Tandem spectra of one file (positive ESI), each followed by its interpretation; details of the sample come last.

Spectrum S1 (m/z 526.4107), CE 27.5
55.0551 (14, C4H7+), 67.0550 (100, C5H7+), 81.0706 (38, C6H9+), 83.0861 (15, C6H11+), 95.0860 (25, C7H11+), 109.1015 (67, C8H13+), 173.1173 (20, C9H17O3+), 229.1433 (87, C12H21O4+), 337.2737 (75, C21H37O3+ (loss of C9H19NO3)), 491.3730 (51, C30H51O5+ (loss of H2O + NH3))
Which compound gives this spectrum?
Best ion formula, uncertain: C30H56NO6+.

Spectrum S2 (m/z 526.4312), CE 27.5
57.0708 (56, C4H9+), 71.0863 (49, C5H11+), 85.1018 (32, C6H13+), 89.0603 (100), 131.0489 (12, C9H7O+), 133.0860 (63), 166.0134 (11), 177.1122 (24), 327.2013 (19, C14H31O8+ (loss of C13H29N)), 509.4060 (18, C27H57O8+ (loss of NH3))
Best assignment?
[M+NH4]+ of C27H56O8; a weak lead is CCCCCCCCCCCCCOCCOCCOCCOCCOCCOCCOCCO or something close to it. Likely class: Organooxygen compounds.
Candidates for C27H56O8 [M+NH4]+, with the chance of each: CCCCCCCCCCCCCOCCOCCOCCOCCOCCOCCOCCO (0.67); CC(C)CCCCCCCCCCOCCOCCOCCOCCOCCOCCOCCO (0.04); other (0.29)

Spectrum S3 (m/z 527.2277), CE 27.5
55.0551 (15, C4H7+), 69.0342 (44, C4H5O+), 83.0497 (46, C5H7O+), 111.0443 (100, C6H7O2+), 119.0856 (6, C9H11+), 121.0286 (23, C7H5O2+), 131.0854 (8, C10H11+), 139.0389 (11, C7H7O3+), 145.1012 (8, C11H13+), 173.1324 (14, C13H17+)
Annotation?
Ion C29H35O9+, likely [M+H]+ of C29H34O9; structure open.

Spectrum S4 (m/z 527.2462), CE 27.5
81.0342 (5, C5H5O+), 124.0394 (14), 138.0552 (3), 245.0628 (5, C8H14NaO7+), 261.1830 (2, C15H26NaO2+), 279.1928 (5, C15H28NaO3+), 289.0529 (6, C9H14NaO9+), 441.2476 (8, C21H38NaO8+ (loss of C3H2O3)), 483.2570 (39, C23H40NaO9+ (loss of CO2)), 527.2467 (100, C24H40NaO11+ precursor)
Best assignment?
Ion C24H40NaO11+, likely [M+Na]+ of C24H40O11; structure open.

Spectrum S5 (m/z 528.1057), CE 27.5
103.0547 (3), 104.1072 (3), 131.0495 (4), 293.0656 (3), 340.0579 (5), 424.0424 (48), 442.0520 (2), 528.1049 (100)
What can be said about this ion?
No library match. No confident formula. By mass alone: 104.1072 C5H14NO+, 103.0547 C8H7+.

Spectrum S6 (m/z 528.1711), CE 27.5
81.0340 (5, C5H5O+), 85.0288 (8, C4H5O2+), 140.0465 (5), 153.0548 (5, C8H9O3+), 171.0652 (4, C8H11O4+), 181.0494 (100, C9H9O4+), 199.0598 (5, C9H11O5+), 325.0918 (5, C15H17O8+), 343.1020 (6, C15H19O9+ (loss of C8H11NO4)), 510.2379 (6)
Annotation?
[M+NH4]+ of C23H26O13; a weak lead is COc1cc(C(=O)O)ccc1OC1OC(COC(=O)c2cc(OC)c(O)c(OC)c2)C(O)C(O)C1O or something close to it. Likely class: Tannins.
Candidates for C23H26O13 [M+NH4]+, with the chance of each: COc1cc(C(=O)O)ccc1OC1OC(COC(=O)c2cc(OC)c(O)c(OC)c2)C(O)C(O)C1O (0.21); COc1cc(C(=O)O)ccc1OC1OC(CO)C(O)C(O)C1OC(=O)c1cc(OC)c(O)c(OC)c1 (0.06); other (0.73)

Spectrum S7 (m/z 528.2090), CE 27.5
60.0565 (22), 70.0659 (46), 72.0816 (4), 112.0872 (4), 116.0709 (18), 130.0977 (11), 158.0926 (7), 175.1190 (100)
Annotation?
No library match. No confident formula. By mass alone: 158.0926 C6H12N3O2+, 130.0977 C5H12N3O+, 116.0709 C5H10NO2+.

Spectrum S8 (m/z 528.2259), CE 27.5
69.0343 (32, C4H5O+), 83.0497 (23, C5H7O+), 131.0855 (35, C10H11+), 132.0115 (34, C4H6NO2S+), 145.1011 (27, C11H13+), 173.1325 (100, C13H17+), 283.1688 (25, C19H23O2+), 404.1892 (30, C22H30NO4S+ (loss of C3H8O5)), 432.1840 (51, C23H30NO5S+ (loss of C2H8O4)), 450.1945 (38, C23H32NO6S+ (loss of C2H6O3))
What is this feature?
Best ion formula, uncertain: C25H38NO9S+.

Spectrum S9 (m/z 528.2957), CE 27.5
67.0550 (5, C5H7+), 81.0705 (5, C6H9+), 91.0546 (4, C7H7+), 93.0704 (4, C7H9+), 105.0703 (7, C8H9+), 119.0858 (5, C9H11+), 147.1168 (4, C11H15+), 185.1327 (3, C14H17+), 315.1952 (27, C20H27O3+), 528.2957 (100, C30H42NO7+ precursor)
Which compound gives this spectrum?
Best ion formula, uncertain: C30H42NO7+.

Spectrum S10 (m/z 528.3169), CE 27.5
136.0617 (100, C5H6N5+), 528.3159 (9, C28H42N5O5+ precursor)
Which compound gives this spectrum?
Best ion formula, uncertain: C28H42N5O5+.

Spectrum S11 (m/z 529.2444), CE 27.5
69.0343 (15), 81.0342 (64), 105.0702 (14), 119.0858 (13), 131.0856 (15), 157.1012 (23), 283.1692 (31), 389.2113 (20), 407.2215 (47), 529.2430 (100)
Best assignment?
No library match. Candidate ion formulas, none certain: C29H37O9+ (score 0.73, explains 95%); C30H33N4O5+ (score 0.18, explains 95%). If C29H37O9+: peaks explained: 407.2215 C26H31O4+, 389.2113 C26H29O3+, 283.1692 C19H23O2+, 157.1012 C12H13+, 131.0856 C10H11+, 119.0858 C9H11+, 105.0702 C8H9+, 81.0342 C5H5O+, 69.0343 C4H5O+.

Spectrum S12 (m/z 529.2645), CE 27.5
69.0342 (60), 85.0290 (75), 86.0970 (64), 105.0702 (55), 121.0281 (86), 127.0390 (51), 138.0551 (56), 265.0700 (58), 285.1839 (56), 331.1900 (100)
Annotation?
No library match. No confident formula. By mass alone: 138.0551 C7H8NO2+, 127.0390 C6H7O3+, 121.0281 C7H5O2+, 105.0702 C8H9+, 86.0970 C5H12N+, 85.0290 C4H5O2+.

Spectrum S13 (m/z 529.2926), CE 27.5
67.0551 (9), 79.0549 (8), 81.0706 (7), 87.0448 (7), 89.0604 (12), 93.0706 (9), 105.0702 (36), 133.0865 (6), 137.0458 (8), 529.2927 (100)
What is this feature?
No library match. No confident formula. By mass alone: 137.0458 C5H5N4O+, 133.0865 C6H13O3+, 105.0702 C8H9+, 93.0706 C7H9+, 81.0706 C6H9+, 79.0549 C6H7+.

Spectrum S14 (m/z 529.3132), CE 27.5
79.0547 (3, C6H7+), 81.0704 (2, C6H9+), 83.0497 (2, C5H7O+), 89.0601 (3), 91.0548 (2, C7H7+), 105.0701 (16, C8H9+), 124.0394 (10), 409.2702 (9), 469.2920 (20, C27H42NaO5+ (loss of C2H4O2)), 529.3126 (100, C29H46NaO7+ precursor)
What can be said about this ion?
Best ion formula, uncertain: C29H46NaO7+. Likely class: Steroids and steroid derivatives.
Candidates for C29H46O7 [M+Na]+, with the chance of each: COC(=O)CCC(C)C1CCC2C3C(OC(C)=O)CC4(O)CC(OC(C)=O)CCC4(C)C3CCC12C (0.07); COC(=O)CCC(C)C1(O)CCC2C3C(OC(C)=O)CC4CC(OC(C)=O)CCC4(C)C3CCC21C (0.06); COC(=O)CCC(C)C1CC(O)C2C3C(OC(C)=O)CC4CC(OC(C)=O)CCC4(C)C3CCC12C (0.05); other (0.82)

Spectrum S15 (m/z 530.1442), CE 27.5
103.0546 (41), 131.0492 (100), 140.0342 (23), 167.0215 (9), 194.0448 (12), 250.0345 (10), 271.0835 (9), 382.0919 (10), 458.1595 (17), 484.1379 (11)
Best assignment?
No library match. Candidate ion formulas, none certain: C29H24NO9+ (score 0.67, explains 95%); C21H28N3O11S+ (score 0.30, explains 100%). If C29H24NO9+: fragments: 458.1595 C27H24NO6+, 382.0919 C20H16NO7+, 250.0345 C11H8NO6+, 194.0448 C9H8NO4+, 140.0342 C6H6NO3+, 131.0492 C9H7O+, 103.0546 C8H7+.

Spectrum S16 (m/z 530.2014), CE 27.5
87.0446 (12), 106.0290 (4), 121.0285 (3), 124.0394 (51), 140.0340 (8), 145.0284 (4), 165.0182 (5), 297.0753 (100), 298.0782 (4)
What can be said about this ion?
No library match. Candidate ion formulas, none certain: C27H32NO10+ (score 0.68, explains 91%). If C27H32NO10+: main product ions: 297.0753 C17H13O5+, 165.0182 C8H5O4+, 145.0284 C9H5O2+, 87.0446 C4H7O2+.

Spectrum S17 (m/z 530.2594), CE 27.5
69.0342 (10, C4H5O+), 81.0342 (10, C5H5O+), 81.0705 (18, C6H9+), 85.0290 (24, C4H5O2+), 107.0495 (100, C7H7O+), 124.0395 (10, C6H6NO2+), 127.0390 (14, C6H7O3+), 149.0960 (95, C10H13O+), 175.1116 (11, C12H15O+), 247.1691 (65, C16H23O2+)
Annotation?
Best ion formula, uncertain: C25H40NO11+.

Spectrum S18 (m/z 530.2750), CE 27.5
105.0702 (9, C8H9+), 119.0857 (14, C9H11+), 121.0286 (33, C7H5O2+), 147.1168 (13, C11H15+), 159.1168 (8, C12H15+), 171.1167 (7, C13H15+), 185.1324 (7, C14H17+), 199.1479 (7, C15H19+), 237.1637 (7, C18H21+), 315.1951 (100, C20H27O3+)
What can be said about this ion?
Ion C29H40NO8+, likely [M+NH4]+ of C29H36O8; structure open.

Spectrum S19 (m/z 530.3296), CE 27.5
60.0565 (6), 70.0659 (23, C4H8N+), 72.0815 (29, C4H10N+), 74.0608 (32, C3H8NO+), 86.0970 (46, C5H12N+), 114.0916 (14, C6H12NO+), 116.0708 (6, C5H10NO2+), 175.1188 (15, C6H15N4O2+), 187.1440 (17, C9H19N2O2+), 530.3301 (100, C23H44N7O7+ precursor)
Which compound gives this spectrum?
Best ion formula, uncertain: C23H44N7O7+.

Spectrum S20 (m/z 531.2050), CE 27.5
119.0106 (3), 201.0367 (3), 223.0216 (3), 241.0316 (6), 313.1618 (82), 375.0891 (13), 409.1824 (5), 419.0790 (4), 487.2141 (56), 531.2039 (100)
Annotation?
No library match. Candidate ion formulas, none certain: C28H35O8S+ (score 0.76, explains 87%). The first would be C28H34O8S as [M+H]+. If C28H35O8S+: main product ions: 487.2141 C27H35O6S+, 419.0790 C20H19O8S+, 409.1824 C25H29O3S+, 375.0891 C19H19O6S+, 313.1618 C20H25OS+, 241.0316 C14H9O2S+, 201.0367 C12H9OS+.

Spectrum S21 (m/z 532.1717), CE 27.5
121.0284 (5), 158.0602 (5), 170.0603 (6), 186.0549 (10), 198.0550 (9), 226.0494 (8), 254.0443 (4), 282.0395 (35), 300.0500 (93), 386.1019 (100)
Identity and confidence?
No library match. Candidate ion formulas, none certain: C28H26N3O8+ (score 0.30, explains 94%).

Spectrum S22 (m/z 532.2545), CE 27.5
69.0342 (12, C4H5O+), 83.0498 (7, C5H7O+), 91.0548 (6, C7H7+), 106.0292 (9, C6H4NO+), 111.0445 (24, C6H7O2+), 124.0395 (100, C6H6NO2+), 145.1013 (7, C11H13+), 203.1429 (11, C14H19O+), 270.0523 (31, C15H10O5+•), 285.0758 (61, C16H13O5+)
Which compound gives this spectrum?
Ion C28H38NO9+, likely [M+H]+ of C28H37NO9; structure open.

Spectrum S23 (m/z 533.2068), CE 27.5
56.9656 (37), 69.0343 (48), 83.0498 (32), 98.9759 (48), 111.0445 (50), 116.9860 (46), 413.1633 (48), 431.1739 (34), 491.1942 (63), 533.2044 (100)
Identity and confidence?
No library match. No confident formula. By mass alone: 111.0445 C6H7O2+, 83.0498 C5H7O+.

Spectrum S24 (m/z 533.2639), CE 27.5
98.9846 (100, H4O4P+), 178.9504 (9), 196.9611 (5), 252.9508 (17, C2H7O10P2+), 309.0132 (19, C6H15O10P2+)
What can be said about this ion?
Best ion formula, uncertain: C22H47O10P2+.
Candidates for C22H46O10P2 [M+H]+, with the chance of each: CCCCCCCCCCCCCCCCCCOCC(CO)OP(=O)(O)C(=O)OP(=O)(O)O (0.11); other (0.89)

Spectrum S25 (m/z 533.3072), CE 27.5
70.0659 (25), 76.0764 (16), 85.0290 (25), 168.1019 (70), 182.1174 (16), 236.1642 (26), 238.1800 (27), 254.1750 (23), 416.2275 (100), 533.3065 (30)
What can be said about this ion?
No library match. Candidate ion formulas, none certain: C25H45N2O10+ (score 0.25, explains 79%). By mass alone: 85.0290 C4H5O2+.

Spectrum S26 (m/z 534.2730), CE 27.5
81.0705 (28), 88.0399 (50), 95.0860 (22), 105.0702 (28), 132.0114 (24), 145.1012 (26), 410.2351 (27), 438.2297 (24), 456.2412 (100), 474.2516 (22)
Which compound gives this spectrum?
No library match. Candidate ion formulas, none certain: C25H44NO9S+ (score 0.71, explains 96%). The first would be C25H43NO9S as [M+H]+. If C25H44NO9S+: main product ions: 474.2516 C23H40NO7S+, 456.2412 C23H38NO6S+, 410.2351 C22H36NO4S+, 145.1012 C11H13+, 132.0114 C4H6NO2S+, 105.0702 C8H9+, 95.0860 C7H11+, 88.0399 C3H6NO2+, 81.0705 C6H9+. Losses from the precursor: C2H4O2 to 474.2516.

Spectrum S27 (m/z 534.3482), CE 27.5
59.0500 (100, C3H7O+), 87.0446 (12, C4H7O2+), 89.0602 (82, C4H9O2+), 103.0757 (80, C5H11O2+ (*CCOCCOC)), 133.0859 (52, C6H13O3+), 147.1014 (38, C7H15O3+ (*CCOCCOCCOC)), 177.1121 (19, C8H17O4+), 221.1395 (3), 287.0546 (4), 517.3215 (6, C23H49O12+ (loss of NH3))
Best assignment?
Likely COCCOCCOCCOCCOCCOCCOCCOCCOCCOCCOCCO (C23H48O12, [M+NH4]+). Likely class: Organooxygen compounds.
Candidates for C23H48O12 [M+NH4]+, with the chance of each: COCCOCCOCCOCCOCCOCCOCCOCCOCCOCCOCCO (0.72); other (0.28)

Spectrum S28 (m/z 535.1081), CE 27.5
287.0548 (100, C15H11O6+), 288.0583 (3)
What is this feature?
Likely UNII-Y21Y84KXUM, O=C(O)CC(=O)OCC1OC(Oc2c(-c3ccc(O)cc3)oc3cc(O)cc(O)c3c2=O)C(O)C(O)C1O or a close isomer (C24H22O14, [M+H]+). Likely class: Flavonoids.
Candidates for C24H22O14 [M+H]+, with the chance of each: UNII-Y21Y84KXUM, O=C(O)CC(=O)OCC1OC(Oc2c(-c3ccc(O)cc3)oc3cc(O)cc(O)c3c2=O)C(O)C(O)C1O (0.74); other (0.26)

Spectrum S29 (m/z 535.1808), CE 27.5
69.0342 (11, C4H5O+), 117.0338 (19, C8H5O+), 131.0492 (22, C9H7O+), 145.0283 (51, C9H5O2+), 177.0546 (100, C10H9O3+), 187.0387 (10, C11H7O3+), 285.0391 (11, C15H9O6+), 287.0548 (15, C15H11O6+), 309.0388 (12), 481.0916 (9)
What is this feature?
Ion C26H31O12+, likely [M+H]+ of C26H30O12; structure open.

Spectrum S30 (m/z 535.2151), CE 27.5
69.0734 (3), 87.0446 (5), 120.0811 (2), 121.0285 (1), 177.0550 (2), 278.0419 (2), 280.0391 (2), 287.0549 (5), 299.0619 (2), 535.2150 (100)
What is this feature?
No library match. No confident formula. By mass alone: 120.0811 C8H10N+, 87.0446 C4H7O2+.

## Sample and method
Species named by the depositors: Scutellaria barbata
Acquired on: Q Exactive
Study: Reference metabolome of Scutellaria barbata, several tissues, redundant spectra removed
